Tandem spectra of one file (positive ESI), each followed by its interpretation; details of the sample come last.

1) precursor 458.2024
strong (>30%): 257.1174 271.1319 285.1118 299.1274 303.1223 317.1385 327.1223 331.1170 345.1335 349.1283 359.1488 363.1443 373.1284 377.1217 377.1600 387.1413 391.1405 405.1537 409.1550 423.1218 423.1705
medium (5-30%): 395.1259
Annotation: The ion is C21H32NO10+. tR 314 s.
Annotated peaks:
m/z 299.1274 C18H19O4+ (C3H13NO6 lost)
m/z 317.1385 C18H21O5+ (C3H11NO5 lost)
m/z 327.1223 C19H19O5+ (C2H13NO5 lost)
m/z 331.1170 C18H19O6+ (C3H13NO4 lost)
m/z 345.1335 C19H21O6+ (C2H11NO4 lost)
m/z 349.1283 C18H21O7+ (C3H11NO3 lost)
m/z 359.1488 C20H23O6+ (CH9NO4 lost)
m/z 363.1443 C19H23O7+ (C2H9NO3 lost)
m/z 373.1284 C20H21O7+ (CH11NO3 lost)
m/z 377.1217 C19H21O8+ (C2H11NO2 lost)
m/z 377.1600 C20H25O7+ (CH7NO3 lost)
m/z 405.1537 C21H25O8+ (2 H2O + NH3 lost)

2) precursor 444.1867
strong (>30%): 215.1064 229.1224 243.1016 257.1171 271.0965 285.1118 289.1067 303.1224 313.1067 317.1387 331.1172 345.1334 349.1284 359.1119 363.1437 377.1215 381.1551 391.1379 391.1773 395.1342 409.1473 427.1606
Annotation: Likely formula C20H26O10 ([M+NH4]+, ion C20H30NO10+). tR 308 s.
Annotated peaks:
m/z 215.1064 C14H15O2+
m/z 229.1224 C15H17O2+
m/z 243.1016 C15H15O3+
m/z 285.1118 C17H17O4+ (C3H13NO6 lost)
m/z 303.1224 C17H19O5+ (C3H11NO5 lost)
m/z 313.1067 C18H17O5+ (C2H13NO5 lost)
m/z 317.1387 C18H21O5+ (C2H9NO5 lost)
m/z 331.1172 C18H19O6+ (C2H11NO4 lost)
m/z 345.1334 C19H21O6+ (CH9NO4 lost)
m/z 349.1284 C18H21O7+ (C2H9NO3 lost)
m/z 359.1119 C19H19O7+ (CH11NO3 lost)
m/z 363.1437 C19H23O7+ (CH7NO3 lost)
m/z 381.1551 C19H25O8+ (CH5NO2 lost)
m/z 391.1379 C20H23O8+ (2 H2O + NH3 lost)
m/z 395.1342 C19H23O9+ (CH7NO lost)
m/z 427.1606 C20H27O10+ (NH3 lost)

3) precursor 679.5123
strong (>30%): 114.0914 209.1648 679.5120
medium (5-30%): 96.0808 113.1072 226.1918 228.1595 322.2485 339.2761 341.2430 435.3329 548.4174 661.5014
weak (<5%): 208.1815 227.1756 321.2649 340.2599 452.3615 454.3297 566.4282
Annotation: Best ion formula, uncertain: C36H67N6O6+. This scan alone may not settle the call. tR 312 s.
Annotated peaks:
m/z 96.0808 C6H10N+
m/z 113.1072 C6H13N2+
m/z 114.0914 C6H12NO+
m/z 208.1815 C12H22N3+
m/z 209.1648 C12H21N2O+
m/z 226.1918 C12H24N3O+
m/z 227.1756 C12H23N2O2+
m/z 228.1595 C12H22NO3+
m/z 322.2485 C18H32N3O2+
m/z 339.2761 C18H35N4O2+
m/z 340.2599 C18H34N3O3+
m/z 341.2430 C18H33N2O4+
m/z 435.3329 C24H43N4O3+
m/z 548.4174 C30H54N5O4+ (C6H13NO2 lost)
m/z 566.4282 C30H56N5O5+ (C6H11NO lost)
m/z 661.5014 C36H65N6O5+ (H2O lost)
m/z 679.5120 C36H67N6O6+ (precursor)

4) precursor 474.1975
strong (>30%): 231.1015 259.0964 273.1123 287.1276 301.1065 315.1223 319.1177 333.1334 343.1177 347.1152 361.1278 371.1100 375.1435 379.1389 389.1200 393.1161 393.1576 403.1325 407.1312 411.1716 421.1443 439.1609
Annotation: Likely formula C21H28O11 ([M+NH4]+, ion C21H32NO11+). tR 310 s.
Annotated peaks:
m/z 231.1015 C14H15O3+
m/z 259.0964 C15H15O4+
m/z 315.1223 C18H19O5+ (C3H13NO6 lost)
m/z 333.1334 C18H21O6+ (C3H11NO5 lost)
m/z 343.1177 C19H19O6+ (C2H13NO5 lost)
m/z 361.1278 C19H21O7+ (C2H11NO4 lost)
m/z 375.1435 C20H23O7+ (CH9NO4 lost)
m/z 379.1389 C19H23O8+ (C2H9NO3 lost)
m/z 439.1609 C21H27O10+ (H2O + NH3 lost)

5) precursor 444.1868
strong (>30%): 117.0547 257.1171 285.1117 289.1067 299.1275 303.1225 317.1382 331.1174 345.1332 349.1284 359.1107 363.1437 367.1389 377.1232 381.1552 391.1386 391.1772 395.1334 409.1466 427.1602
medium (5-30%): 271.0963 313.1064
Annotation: Likely formula C20H26O10 ([M+NH4]+, ion C20H30NO10+). tR 314 s.
Annotated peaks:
m/z 117.0547 C5H9O3+
m/z 285.1117 C17H17O4+ (C3H13NO6 lost)
m/z 299.1275 C18H19O4+ (C2H11NO6 lost)
m/z 303.1225 C17H19O5+ (C3H11NO5 lost)
m/z 313.1064 C18H17O5+ (C2H13NO5 lost)
m/z 317.1382 C18H21O5+ (C2H9NO5 lost)
m/z 331.1174 C18H19O6+ (C2H11NO4 lost)
m/z 345.1332 C19H21O6+ (CH9NO4 lost)
m/z 349.1284 C18H21O7+ (C2H9NO3 lost)
m/z 363.1437 C19H23O7+ (CH7NO3 lost)
m/z 367.1389 C18H23O8+ (C2H7NO2 lost)
m/z 377.1232 C19H21O8+ (CH9NO2 lost)
m/z 381.1552 C19H25O8+ (CH5NO2 lost)
m/z 391.1386 C20H23O8+ (2 H2O + NH3 lost)
m/z 395.1334 C19H23O9+ (CH7NO lost)
m/z 427.1602 C20H27O10+ (NH3 lost)

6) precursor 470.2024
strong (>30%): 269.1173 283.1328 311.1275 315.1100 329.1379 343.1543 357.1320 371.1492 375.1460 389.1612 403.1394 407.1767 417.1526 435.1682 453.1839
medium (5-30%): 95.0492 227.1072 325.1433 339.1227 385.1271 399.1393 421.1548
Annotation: Likely formula C22H28O10 ([M+NH4]+, ion C22H32NO10+). tR 312 s.

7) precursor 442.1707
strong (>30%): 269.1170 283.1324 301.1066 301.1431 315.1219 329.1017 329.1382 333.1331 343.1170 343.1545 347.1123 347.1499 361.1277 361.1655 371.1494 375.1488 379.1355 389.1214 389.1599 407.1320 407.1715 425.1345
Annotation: Likely formula C20H24O10 ([M+NH4]+, ion C20H28NO10+). tR 306 s.
Annotated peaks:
m/z 269.1170 C17H17O3+ (C3H11NO7 lost)
m/z 283.1324 C18H19O3+ (C2H9NO7 lost)
m/z 301.1066 C17H17O5+ (C3H11NO5 lost)
m/z 301.1431 C18H21O4+ (C2H7NO6 lost)
m/z 315.1219 C18H19O5+ (C2H9NO5 lost)
m/z 329.1017 C18H17O6+ (C2H11NO4 lost)
m/z 329.1382 C19H21O5+ (CH7NO5 lost)
m/z 333.1331 C18H21O6+ (C2H7NO4 lost)
m/z 343.1170 C19H19O6+ (CH9NO4 lost)
m/z 347.1123 C18H19O7+ (C2H9NO3 lost)
m/z 347.1499 C19H23O6+ (CH5NO4 lost)
m/z 361.1277 C19H21O7+ (CH7NO3 lost)
m/z 407.1320 C20H23O9+ (H2O + NH3 lost)

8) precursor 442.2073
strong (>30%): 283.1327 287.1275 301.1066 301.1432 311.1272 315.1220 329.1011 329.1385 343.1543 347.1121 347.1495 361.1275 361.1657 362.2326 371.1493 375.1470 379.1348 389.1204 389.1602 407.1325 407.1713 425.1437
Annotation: Likely formula C21H28O9 ([M+NH4]+, ion C21H32NO9+). tR 315 s.
Annotated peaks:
m/z 283.1327 C18H19O3+ (C3H13NO6 lost)
m/z 301.1432 C18H21O4+ (C3H11NO5 lost)
m/z 311.1272 C19H19O4+ (C2H13NO5 lost)
m/z 315.1220 C18H19O5+ (C3H13NO4 lost)
m/z 329.1011 C18H17O6+ (C3H15NO3 lost)
m/z 329.1385 C19H21O5+ (C2H11NO4 lost)
m/z 343.1543 C20H23O5+ (CH9NO4 lost)
m/z 347.1121 C18H19O7+ (C3H13NO2 lost)
m/z 347.1495 C19H23O6+ (C2H9NO3 lost)
m/z 361.1275 C19H21O7+ (C2H11NO2 lost)
m/z 361.1657 C20H25O6+ (CH7NO3 lost)
m/z 371.1493 C21H23O6+ (H9NO3 lost)
m/z 389.1602 C21H25O7+ (2 H2O + NH3 lost)
m/z 407.1713 C21H27O8+ (H2O + NH3 lost)

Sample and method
Source given for the study: environmental samples
Mass spectrometer: Q Exactive
Material: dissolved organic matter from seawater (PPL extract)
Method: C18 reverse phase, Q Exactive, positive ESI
Extract: solid phase extraction (PPL), methanol
Study: Lab ETNP 2017 and 2018
Tags: DOM, marine metabolomes
